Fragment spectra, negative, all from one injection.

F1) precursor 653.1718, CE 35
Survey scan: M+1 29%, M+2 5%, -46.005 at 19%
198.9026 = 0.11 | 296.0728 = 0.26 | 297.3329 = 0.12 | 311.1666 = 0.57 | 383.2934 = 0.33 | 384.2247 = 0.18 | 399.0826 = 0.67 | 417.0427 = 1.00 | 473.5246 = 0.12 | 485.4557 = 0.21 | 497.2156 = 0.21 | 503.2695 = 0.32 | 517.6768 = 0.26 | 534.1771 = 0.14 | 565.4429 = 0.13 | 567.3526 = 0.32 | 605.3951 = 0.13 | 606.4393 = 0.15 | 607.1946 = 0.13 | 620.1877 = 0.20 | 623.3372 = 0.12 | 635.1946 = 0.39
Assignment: Best ion formula, uncertain: C29H33O17-. A better scan would help confirm this. Some main peaks are unassigned, so the spectrum may be mixed. Observed at 49.9 min.

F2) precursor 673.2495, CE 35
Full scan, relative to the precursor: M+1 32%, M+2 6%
296.1237 = 0.02 | 311.1078 = 1.00 C22H15O2- | 312.2157 = 0.27 | 347.2238 = 0.09 C21H31O4- | 348.2748 = 0.03 | 361.2414 = 0.09 | 362.3090 = 0.05
Assignment: Ion C34H41O14-, likely [M-H]- of C34H42O14; structure open. Likely class: Lignan glycosides. A better scan would help confirm this. Confidence 0.75. Observed at 49.8 min.
Chance of each structure for C34H42O14 [M-H]-: COc1cc(CC(CO)C(CO)Cc2ccc(OC3OC(COC(=O)c4ccc(O)c(OC)c4)C(O)C(O)C3O)c(OC)c2)ccc1O: 0.23; not listed: 0.77

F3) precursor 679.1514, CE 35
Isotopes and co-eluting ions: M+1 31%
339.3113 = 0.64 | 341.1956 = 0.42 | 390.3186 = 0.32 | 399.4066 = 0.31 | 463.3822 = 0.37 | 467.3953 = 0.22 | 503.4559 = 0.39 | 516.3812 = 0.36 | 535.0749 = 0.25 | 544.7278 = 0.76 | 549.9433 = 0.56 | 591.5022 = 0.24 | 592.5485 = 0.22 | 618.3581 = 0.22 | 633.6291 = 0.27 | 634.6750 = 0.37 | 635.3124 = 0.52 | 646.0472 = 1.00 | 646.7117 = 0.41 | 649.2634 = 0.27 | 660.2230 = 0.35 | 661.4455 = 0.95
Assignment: Best ion formula, uncertain: C30H31O18-. Some main peaks are unassigned, so the spectrum may be mixed. Observed at 49.5 min.

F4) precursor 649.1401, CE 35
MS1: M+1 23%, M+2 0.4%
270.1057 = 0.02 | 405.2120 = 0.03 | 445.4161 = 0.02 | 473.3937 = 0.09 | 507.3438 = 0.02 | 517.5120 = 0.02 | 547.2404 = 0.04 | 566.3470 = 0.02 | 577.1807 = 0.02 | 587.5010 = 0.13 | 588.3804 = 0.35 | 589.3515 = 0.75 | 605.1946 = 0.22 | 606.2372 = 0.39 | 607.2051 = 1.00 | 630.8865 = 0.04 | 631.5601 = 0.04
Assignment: Best ion formula, uncertain: C29H29O17-. A better scan would help confirm this. Some main peaks are unassigned, so the spectrum may be mixed. Observed at 49.6 min.

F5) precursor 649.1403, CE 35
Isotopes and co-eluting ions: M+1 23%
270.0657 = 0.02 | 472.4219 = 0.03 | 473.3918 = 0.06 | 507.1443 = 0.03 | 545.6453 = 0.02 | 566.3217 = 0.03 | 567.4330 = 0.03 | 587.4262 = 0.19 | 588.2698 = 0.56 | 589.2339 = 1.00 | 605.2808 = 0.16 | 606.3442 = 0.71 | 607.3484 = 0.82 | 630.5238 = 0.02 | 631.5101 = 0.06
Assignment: Best ion formula, uncertain: C29H29O17-. A better scan would help confirm this. Some main peaks are unassigned, so the spectrum may be mixed. Observed at 49.7 min.

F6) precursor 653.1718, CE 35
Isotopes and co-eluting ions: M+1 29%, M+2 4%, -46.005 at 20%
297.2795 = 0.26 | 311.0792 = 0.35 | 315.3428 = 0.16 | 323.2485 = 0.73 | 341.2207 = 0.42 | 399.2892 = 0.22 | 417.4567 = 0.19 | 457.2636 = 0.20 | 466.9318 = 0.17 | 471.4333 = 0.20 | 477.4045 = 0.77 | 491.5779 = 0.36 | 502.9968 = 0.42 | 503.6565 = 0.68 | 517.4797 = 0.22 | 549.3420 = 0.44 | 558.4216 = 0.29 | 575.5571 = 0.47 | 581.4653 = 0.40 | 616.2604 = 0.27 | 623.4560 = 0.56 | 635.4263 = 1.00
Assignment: Best ion formula, uncertain: C29H33O17-. Some main peaks are unassigned, so the spectrum may be mixed. Observed at 49.8 min.

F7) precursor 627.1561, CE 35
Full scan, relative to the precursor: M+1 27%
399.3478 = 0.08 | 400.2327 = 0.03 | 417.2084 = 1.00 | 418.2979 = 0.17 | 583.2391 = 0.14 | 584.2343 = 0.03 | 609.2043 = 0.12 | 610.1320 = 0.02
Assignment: Best ion formula, uncertain: C27H31O17-. This ion alone may not settle the call. Some main peaks are unassigned, so the spectrum may be mixed. Observed at 49.6 min.

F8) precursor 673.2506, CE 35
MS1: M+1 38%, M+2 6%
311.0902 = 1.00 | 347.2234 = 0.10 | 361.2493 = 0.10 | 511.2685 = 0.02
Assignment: Ion formula C34H41O14-; adduct and structure open. A better scan would help confirm this. Observed at 49.7 min.

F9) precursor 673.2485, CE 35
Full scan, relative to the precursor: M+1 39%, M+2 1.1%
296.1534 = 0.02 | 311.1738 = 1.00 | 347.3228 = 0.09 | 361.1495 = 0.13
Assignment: Ion formula C34H41O14-; adduct and structure open. A better scan would help confirm this. Observed at 49.7 min.

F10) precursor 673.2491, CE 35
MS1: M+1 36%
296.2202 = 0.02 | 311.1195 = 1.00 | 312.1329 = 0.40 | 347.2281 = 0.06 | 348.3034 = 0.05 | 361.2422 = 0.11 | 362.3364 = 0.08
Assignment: Ion formula C34H41O14-; adduct and structure open. A better scan would help confirm this. Some main peaks are unassigned, so the spectrum may be mixed. Observed at 49.8 min.

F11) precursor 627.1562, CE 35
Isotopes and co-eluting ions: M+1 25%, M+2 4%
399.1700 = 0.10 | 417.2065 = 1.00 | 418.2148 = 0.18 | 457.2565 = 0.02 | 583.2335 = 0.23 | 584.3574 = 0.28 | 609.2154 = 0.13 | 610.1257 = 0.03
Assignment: Best ion formula, uncertain: C27H31O17-. This ion alone may not settle the call. Some main peaks are unassigned, so the spectrum may be mixed. Observed at 49.6 min.

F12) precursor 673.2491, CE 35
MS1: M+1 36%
296.0668 = 0.02 | 311.1505 = 1.00 C16H23O6- | 347.1900 = 0.10 | 361.3048 = 0.14
Assignment: Ion C34H41O14-, likely [M-H]- of C34H42O14; structure open. Likely class: Lignan glycosides. A better scan would help confirm this. Confidence 0.75. Observed at 49.8 min.
Chance of each structure for C34H42O14 [M-H]-: COc1cc(CC(CO)C(CO)Cc2ccc(OC3OC(COC(=O)c4ccc(O)c(OC)c4)C(O)C(O)C3O)c(OC)c2)ccc1O: 0.23; not listed: 0.77

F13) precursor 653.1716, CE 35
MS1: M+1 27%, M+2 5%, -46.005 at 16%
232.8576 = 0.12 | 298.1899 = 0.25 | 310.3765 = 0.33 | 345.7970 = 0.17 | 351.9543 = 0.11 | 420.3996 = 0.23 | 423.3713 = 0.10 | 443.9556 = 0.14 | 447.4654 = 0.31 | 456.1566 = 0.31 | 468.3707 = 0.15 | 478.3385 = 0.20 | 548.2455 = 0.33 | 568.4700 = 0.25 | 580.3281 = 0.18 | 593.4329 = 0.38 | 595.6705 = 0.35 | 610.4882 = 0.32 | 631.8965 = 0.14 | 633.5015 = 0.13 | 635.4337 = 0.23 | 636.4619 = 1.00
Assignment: Best ion formula, uncertain: C29H33O17-. Some main peaks are unassigned, so the spectrum may be mixed. Observed at 49.9 min.

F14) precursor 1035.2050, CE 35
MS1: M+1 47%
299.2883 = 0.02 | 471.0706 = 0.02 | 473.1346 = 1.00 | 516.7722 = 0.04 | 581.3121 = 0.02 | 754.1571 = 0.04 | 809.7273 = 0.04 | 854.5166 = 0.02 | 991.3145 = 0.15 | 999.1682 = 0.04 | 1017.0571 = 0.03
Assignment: Best ion formula, uncertain: C48H43O26-. Confidence 0.68. Observed at 50.0 min.

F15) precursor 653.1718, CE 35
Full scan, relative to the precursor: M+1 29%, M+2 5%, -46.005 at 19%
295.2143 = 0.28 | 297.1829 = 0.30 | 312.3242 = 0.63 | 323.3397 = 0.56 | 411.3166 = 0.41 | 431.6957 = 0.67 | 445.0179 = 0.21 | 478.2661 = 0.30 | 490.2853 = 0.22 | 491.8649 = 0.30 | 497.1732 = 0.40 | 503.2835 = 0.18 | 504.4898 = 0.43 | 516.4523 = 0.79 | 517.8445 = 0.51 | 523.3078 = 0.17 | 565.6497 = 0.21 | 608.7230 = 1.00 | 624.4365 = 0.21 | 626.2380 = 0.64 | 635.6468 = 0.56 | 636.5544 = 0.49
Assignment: Best ion formula, uncertain: C29H33O17-. Some main peaks are unassigned, so the spectrum may be mixed. Observed at 49.9 min.

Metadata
Listed for the study as a whole: Petroselinum crispum, blank sample
MS platform: LTQ-FT (Thermo Fisher Scientific)
This injection: organism: Petroselinum crispum; treatment: cultivation shelf grown, 34S labeled; tissue: root; cultivar: Paramount
Dataset: LC-MS analysis of parsley
Repository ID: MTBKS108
